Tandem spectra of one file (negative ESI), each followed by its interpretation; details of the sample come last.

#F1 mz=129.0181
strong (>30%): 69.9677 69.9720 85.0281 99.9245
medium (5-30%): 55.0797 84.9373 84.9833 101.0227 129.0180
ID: Reads as inorganic or metal-containing ion. Confidence 0.80. The spectrum may be mixed. RT 2.4 min. CE 21.5.

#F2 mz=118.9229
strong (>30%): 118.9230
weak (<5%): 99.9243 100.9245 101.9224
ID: Reads as inorganic or metal-containing ion. Confidence 0.80. RT 2.4 min. CE 21.5.

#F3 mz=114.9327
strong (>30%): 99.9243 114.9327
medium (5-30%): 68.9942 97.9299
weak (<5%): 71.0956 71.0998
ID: Reads as inorganic or metal-containing ion. This scan alone may not settle the call. Confidence 0.78. RT 2.4 min. CE 21.5.

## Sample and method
Organism: Solanum lycopersicum
Acquired on: Thermo Q Exactive Plus Orbitrap
Preparation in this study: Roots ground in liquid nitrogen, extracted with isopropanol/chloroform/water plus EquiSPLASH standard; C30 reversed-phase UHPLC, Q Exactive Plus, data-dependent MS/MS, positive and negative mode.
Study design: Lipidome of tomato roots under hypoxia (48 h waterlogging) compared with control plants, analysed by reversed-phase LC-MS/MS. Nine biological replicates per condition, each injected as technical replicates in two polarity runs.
Material: roots
Strain: Moneymaker
Method: C30 reversed phase, negative mode
Extract: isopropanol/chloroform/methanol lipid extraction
Treatment: hypoxia (48 h waterlogging)
Dataset: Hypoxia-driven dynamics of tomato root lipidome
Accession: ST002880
